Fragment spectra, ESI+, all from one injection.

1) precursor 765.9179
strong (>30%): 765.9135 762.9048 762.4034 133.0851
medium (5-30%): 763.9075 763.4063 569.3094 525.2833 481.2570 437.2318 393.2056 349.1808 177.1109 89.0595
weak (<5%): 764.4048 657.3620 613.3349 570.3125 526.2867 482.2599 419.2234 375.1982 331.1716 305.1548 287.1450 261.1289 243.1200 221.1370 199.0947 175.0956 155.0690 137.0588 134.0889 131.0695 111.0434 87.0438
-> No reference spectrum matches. No confident formula. Small ions: 89.0595 C4H9O2+, 87.0438 C4H7O2+. RT 4.7 min.

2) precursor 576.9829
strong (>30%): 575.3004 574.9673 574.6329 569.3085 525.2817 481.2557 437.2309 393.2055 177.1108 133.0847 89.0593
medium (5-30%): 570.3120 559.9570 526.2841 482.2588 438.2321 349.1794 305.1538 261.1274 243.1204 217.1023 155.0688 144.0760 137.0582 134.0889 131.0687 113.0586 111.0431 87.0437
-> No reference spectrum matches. No confident formula. Small ions: 89.0593 C4H9O2+, 87.0437 C4H7O2+. RT 4.8 min.

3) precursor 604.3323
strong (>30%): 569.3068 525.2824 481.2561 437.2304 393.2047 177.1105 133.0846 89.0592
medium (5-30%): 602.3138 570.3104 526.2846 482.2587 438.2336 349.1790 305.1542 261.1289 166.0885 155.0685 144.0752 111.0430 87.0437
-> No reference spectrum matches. No confident formula. Small ions: 89.0592 C4H9O2+, 87.0437 C4H7O2+. RT 4.8 min.

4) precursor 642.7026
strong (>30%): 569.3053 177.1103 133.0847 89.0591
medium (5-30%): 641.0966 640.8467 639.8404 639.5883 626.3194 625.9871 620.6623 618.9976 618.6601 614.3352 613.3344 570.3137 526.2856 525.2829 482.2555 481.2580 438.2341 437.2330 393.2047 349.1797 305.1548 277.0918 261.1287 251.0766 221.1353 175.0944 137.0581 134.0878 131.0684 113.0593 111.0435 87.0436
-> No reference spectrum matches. No confident formula. Small ions: 89.0591 C4H9O2+, 87.0436 C4H7O2+. RT 4.9 min.

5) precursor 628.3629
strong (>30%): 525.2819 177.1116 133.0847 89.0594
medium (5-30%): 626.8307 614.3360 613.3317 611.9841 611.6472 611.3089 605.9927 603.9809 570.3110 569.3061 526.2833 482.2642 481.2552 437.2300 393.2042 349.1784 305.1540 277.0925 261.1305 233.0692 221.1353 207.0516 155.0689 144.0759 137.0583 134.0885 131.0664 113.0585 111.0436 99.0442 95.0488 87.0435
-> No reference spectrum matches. No confident formula. Small ions: 89.0594 C4H9O2+, 87.0435 C4H7O2+. RT 4.9 min.

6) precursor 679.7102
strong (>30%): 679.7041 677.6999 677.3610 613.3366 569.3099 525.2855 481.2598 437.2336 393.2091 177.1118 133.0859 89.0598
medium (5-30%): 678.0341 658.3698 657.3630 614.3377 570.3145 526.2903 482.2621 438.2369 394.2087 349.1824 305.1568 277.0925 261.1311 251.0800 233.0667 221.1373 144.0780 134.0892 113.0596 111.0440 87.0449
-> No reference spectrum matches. No confident formula. Small ions: 89.0598 C4H9O2+, 87.0449 C4H7O2+. RT 4.9 min.

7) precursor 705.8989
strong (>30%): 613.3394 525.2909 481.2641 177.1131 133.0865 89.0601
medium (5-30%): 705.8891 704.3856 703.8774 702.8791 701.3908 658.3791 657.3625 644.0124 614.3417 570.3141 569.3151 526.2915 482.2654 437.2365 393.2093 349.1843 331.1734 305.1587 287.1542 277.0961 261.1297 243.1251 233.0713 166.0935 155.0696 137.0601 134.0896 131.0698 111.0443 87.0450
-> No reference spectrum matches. No confident formula. Small ions: 89.0601 C4H9O2+, 87.0450 C4H7O2+. RT 5.0 min.

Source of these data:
Organism: Mus musculus
Mass spectrometer: maXis
Preparation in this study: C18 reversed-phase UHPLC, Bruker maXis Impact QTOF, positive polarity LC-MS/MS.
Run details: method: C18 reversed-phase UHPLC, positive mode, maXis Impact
Study: SEED - Role of type I and type II natural killer T (NKT) cells in NASH (Non-alcoholic steatohepatitis)
Accession: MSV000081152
